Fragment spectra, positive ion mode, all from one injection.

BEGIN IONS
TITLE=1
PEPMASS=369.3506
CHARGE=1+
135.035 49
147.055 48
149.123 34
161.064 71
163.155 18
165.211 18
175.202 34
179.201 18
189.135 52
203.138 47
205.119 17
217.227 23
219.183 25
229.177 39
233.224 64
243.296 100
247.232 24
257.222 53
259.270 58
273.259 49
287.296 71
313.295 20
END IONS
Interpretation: Ion formula C27H45+; adduct and structure open. A better scan would help confirm this. Some main peaks are unassigned, so the spectrum may be mixed. It comes off at 1714 s.

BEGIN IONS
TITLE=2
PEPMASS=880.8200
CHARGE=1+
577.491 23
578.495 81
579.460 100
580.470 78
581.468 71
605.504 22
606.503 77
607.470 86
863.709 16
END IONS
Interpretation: Tentative composition C55H108NO6+. What was isolated is the M+2 isotope of that ion. It comes off at 1714 s.

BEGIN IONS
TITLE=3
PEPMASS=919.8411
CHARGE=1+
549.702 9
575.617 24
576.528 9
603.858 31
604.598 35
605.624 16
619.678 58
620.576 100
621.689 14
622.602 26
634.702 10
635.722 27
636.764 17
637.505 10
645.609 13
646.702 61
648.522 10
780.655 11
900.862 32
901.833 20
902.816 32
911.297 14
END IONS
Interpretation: Ion formula C57H111N2O6+; adduct and structure open. This ion alone may not settle the call. It comes off at 1716 s.

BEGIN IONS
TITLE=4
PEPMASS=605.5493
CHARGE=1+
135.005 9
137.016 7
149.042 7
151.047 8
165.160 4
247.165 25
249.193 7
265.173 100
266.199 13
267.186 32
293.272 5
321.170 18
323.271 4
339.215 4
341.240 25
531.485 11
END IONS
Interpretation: Ion formula C39H73O4+; adduct and structure open. A better scan would help confirm this. Some main peaks are unassigned, so the spectrum may be mixed. It comes off at 1716 s.

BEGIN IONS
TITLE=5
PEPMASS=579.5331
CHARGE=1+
95.085 32 C7H11+
96.089 2
97.101 14 C7H13+
109.101 24 C8H13+
110.105 1
111.117 7 C8H15+
121.101 2 C9H13+
123.117 15 C9H15+
125.133 2 C9H17+
135.117 1 C10H15+
137.133 8 C10H17+
151.148 3 C11H19+
165.164 2 C12H21+
221.227 3 C16H29+
239.237 12 C16H31O+
249.258 2 C18H33+
267.269 7 C18H35O+
579.534 100 C37H71O4+ precursor
END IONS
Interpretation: Tentative composition C37H71O4+. It comes off at 1716 s.

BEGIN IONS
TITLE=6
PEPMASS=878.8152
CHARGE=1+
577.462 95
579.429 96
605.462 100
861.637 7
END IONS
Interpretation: Tentative composition C55H108NO6+. A better scan would help confirm this. Some main peaks are unassigned, so the spectrum may be mixed. It comes off at 1718 s.

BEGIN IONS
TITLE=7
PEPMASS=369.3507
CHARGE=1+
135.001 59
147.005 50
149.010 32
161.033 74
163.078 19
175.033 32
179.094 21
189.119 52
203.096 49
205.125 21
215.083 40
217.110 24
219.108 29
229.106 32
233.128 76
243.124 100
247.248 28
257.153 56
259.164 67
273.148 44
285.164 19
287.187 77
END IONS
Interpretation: Ion formula C27H45+; adduct and structure open. A better scan would help confirm this. Some main peaks are unassigned, so the spectrum may be mixed. It comes off at 1723 s.

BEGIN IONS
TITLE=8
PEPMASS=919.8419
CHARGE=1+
95.085 23 C7H11+
97.101 16 C7H13+
109.101 20 C8H13+
135.116 8 C10H15+
265.251 11
591.546 10 C37H71N2O3+
592.540 30
603.534 15
604.537 36
605.549 9
606.551 16
617.558 10
618.552 17
619.568 52 C40H75O4+
620.569 100
622.574 7
631.561 13 C36H75N2O6+
632.574 20 C41H76O4+•
645.581 7
646.582 10
655.067 6
885.761 7
END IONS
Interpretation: Ion formula C57H111N2O6+; adduct and structure open. This ion alone may not settle the call. (p = 0.93). It comes off at 1725 s.

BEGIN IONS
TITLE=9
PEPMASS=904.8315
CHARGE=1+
577.509 5
603.562 74
605.538 100 C38H71NO4+•
607.503 19
631.526 6
887.741 10
END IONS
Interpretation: Tentative composition C57H110NO6+. (p = 0.80). It comes off at 1727 s.

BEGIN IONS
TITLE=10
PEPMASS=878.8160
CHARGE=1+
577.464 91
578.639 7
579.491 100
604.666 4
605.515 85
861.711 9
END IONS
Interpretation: Tentative composition C55H108NO6+. Some main peaks are unassigned, so the spectrum may be mixed. It comes off at 1727 s.

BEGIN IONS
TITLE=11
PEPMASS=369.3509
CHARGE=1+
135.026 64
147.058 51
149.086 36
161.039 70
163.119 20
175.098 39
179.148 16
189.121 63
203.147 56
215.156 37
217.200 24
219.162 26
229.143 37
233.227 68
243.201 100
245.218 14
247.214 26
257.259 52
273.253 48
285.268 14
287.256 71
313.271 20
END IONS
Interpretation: Tentative composition C27H45+. A better scan would help confirm this. Some main peaks are unassigned, so the spectrum may be mixed. It comes off at 1731 s.

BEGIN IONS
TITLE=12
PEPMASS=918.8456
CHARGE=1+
577.473 8
591.494 19
603.526 29
605.513 36 C38H69O5+
617.551 39 C40H73O4+
619.531 100 C39H71O5+
631.557 17
645.565 13
901.807 15
END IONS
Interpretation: Tentative composition C58H112NO6+. It comes off at 1732 s.

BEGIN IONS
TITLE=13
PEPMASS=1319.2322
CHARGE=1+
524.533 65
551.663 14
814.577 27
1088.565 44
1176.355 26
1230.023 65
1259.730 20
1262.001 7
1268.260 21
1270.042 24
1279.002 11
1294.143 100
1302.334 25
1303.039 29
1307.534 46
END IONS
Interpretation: Tentative composition C90H160NO4+. This ion alone may not settle the call. Some main peaks are unassigned, so the spectrum may be mixed. It comes off at 1739 s.

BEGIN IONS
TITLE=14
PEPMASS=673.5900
305.246 60 C18H34NaO2+
369.352 11 C27H45+
673.590 100 C45H78NaO2+ precursor
END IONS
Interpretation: Ion C45H78NaO2+, likely [M+Na]+ of C45H78O2; structure open. Class: Steroids and steroid derivatives. (p = 0.81). It comes off at 1739 s.

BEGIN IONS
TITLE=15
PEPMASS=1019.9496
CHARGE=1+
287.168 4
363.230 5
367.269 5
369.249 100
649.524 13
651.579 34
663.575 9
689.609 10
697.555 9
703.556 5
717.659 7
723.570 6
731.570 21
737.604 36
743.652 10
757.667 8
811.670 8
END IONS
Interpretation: Tentative composition C72H123O2+. A better scan would help confirm this. Some main peaks are unassigned, so the spectrum may be mixed. It comes off at 1740 s.

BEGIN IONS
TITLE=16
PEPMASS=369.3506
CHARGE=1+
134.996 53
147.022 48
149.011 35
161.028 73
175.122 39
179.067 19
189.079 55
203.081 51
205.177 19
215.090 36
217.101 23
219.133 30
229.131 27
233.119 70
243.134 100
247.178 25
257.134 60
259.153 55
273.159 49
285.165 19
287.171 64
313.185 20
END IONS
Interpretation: Ion formula C27H45+; adduct and structure open. A better scan would help confirm this. Some main peaks are unassigned, so the spectrum may be mixed. It comes off at 1741 s.

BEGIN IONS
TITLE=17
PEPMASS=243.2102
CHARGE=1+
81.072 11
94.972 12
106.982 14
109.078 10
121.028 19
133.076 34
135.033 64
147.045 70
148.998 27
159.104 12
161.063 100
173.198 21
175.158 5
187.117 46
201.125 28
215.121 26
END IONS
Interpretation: Ion formula C18H27+; adduct and structure open. A better scan would help confirm this. Some main peaks are unassigned, so the spectrum may be mixed. It comes off at 1744 s.

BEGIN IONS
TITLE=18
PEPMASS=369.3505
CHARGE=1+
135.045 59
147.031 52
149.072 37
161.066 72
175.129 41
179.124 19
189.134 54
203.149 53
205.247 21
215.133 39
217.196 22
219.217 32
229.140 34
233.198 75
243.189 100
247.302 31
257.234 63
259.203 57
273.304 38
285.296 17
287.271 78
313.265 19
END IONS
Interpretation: Tentative composition C27H45+. A better scan would help confirm this. Some main peaks are unassigned, so the spectrum may be mixed. It comes off at 1750 s.

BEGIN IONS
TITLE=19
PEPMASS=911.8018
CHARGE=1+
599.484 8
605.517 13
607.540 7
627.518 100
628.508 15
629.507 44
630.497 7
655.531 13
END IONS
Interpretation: Ion formula C57H108NaO6+; adduct and structure open. A better scan would help confirm this. It comes off at 1753 s.

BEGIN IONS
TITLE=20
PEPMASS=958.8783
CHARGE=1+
575.459 9
601.480 100
603.489 13 C37H65NO5+•
657.548 9
659.560 92 C42H75O5+
661.564 88 C41H75NO5+•
685.537 14
923.778 7
941.776 49
END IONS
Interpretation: Tentative composition C61H116NO6+. (p = 0.85). It comes off at 1755 s.

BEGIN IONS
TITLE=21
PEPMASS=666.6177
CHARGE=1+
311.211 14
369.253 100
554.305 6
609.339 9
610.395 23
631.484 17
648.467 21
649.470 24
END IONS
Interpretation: Tentative composition C45H80NO2+. A better scan would help confirm this. Some main peaks are unassigned, so the spectrum may be mixed. It comes off at 1756 s.

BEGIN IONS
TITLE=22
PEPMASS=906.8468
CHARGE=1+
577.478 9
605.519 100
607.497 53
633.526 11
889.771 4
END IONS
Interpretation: Tentative composition C57H112NO6+. Some main peaks are unassigned, so the spectrum may be mixed. It comes off at 1758 s.

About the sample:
Instrument: LTQ Velos ETD
Preparation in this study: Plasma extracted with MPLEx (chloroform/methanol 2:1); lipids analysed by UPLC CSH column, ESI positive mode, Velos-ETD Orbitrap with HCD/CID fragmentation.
Method: LC-MS/MS lipidomics, positive mode
Run type: pooled QC
Study: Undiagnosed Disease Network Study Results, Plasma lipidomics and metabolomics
